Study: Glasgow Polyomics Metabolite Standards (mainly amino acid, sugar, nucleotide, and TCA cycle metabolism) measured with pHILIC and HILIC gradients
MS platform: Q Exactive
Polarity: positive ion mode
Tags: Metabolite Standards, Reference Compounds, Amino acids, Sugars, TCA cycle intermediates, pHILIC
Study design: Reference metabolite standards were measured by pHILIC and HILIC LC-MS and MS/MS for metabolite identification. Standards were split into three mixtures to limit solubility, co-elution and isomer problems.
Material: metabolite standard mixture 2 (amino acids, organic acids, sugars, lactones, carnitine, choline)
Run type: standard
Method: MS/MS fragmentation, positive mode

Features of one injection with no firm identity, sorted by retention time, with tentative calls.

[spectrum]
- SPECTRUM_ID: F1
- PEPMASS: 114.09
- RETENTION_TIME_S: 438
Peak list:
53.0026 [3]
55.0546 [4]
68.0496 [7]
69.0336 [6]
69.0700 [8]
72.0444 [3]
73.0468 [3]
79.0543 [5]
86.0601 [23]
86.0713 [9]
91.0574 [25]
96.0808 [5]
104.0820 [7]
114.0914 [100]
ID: Small ions: 96.0808 C6H10N+, 86.0713 C3H8N3+, 86.0601 C4H8NO+, 72.0444 C3H6NO+, 69.0700 C5H9+, 69.0336 C4H5O+, 68.0496 C4H6N+, 55.0546 C4H7+. No confident formula. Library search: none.

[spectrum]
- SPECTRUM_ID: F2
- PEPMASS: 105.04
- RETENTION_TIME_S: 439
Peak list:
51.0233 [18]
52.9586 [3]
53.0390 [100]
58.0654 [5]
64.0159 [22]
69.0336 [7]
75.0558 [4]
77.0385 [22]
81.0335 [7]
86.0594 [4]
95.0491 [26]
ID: No confident formula. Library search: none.

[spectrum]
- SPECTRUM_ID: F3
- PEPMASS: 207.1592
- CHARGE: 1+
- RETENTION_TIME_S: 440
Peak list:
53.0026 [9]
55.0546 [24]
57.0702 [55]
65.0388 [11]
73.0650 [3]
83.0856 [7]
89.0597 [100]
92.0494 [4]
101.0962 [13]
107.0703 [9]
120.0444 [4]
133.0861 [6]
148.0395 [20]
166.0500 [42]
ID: Small ions: 133.0861 C6H13O3+, 107.0703 C4H11O3+, 101.0962 C6H13O+, 89.0597 C4H9O2+, 57.0702 C4H9+. Possible markers: 89.0597 (polyethylene glycol unit). No confident formula. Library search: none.

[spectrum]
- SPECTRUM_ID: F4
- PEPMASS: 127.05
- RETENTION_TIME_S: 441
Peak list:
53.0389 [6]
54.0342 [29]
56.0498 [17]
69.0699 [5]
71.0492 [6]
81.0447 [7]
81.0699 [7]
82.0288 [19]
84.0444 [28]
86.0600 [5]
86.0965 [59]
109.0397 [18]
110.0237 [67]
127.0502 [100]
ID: Small ions: 110.0237 C5H4NO2+, 109.0397 C5H5N2O+, 84.0444 C4H6NO+, 82.0288 C4H4NO+, 81.0447 C4H5N2+, 71.0492 C4H7O+, 56.0498 C3H6N+, 54.0342 C3H4N+, 53.0389 C4H5+. Possible markers: 84.0444 (glutamate or glutamine fragment). No confident formula. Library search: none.

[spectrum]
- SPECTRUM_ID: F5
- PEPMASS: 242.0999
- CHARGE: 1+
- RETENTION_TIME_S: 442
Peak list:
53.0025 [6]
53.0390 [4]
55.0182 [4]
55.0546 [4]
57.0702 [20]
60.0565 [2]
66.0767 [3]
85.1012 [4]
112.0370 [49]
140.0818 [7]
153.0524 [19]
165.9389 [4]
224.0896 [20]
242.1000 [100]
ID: Small ions: 140.0818 C6H10N3O+, 85.1012 C6H13+, 57.0702 C4H9+, 55.0546 C4H7+, 55.0182 C3H3O+, 53.0390 C4H5+. No confident formula. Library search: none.

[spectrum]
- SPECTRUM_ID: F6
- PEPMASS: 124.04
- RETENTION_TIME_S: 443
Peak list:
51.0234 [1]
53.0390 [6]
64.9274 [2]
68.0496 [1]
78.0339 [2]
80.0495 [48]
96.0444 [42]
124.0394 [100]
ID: Small ions: 96.0444 C5H6NO+, 80.0495 C5H6N+, 53.0390 C4H5+. No confident formula. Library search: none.

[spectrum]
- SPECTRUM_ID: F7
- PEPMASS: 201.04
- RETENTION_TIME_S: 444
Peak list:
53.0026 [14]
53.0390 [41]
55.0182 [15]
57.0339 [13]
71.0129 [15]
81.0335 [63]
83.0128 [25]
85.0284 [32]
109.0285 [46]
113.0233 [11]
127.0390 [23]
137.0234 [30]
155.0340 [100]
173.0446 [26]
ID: Small ions: 173.0446 C7H9O5+, 155.0340 C7H7O4+, 127.0390 C6H7O3+, 113.0233 C5H5O3+, 109.0285 C6H5O2+, 85.0284 C4H5O2+, 83.0128 C4H3O2+, 81.0335 C5H5O+, 71.0129 C3H3O2+, 57.0339 C3H5O+, 55.0182 C3H3O+, 53.0390 C4H5+. No confident formula. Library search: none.

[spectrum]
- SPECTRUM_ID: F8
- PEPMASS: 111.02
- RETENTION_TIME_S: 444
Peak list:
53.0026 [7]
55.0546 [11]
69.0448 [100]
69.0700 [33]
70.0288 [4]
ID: No confident formula. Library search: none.
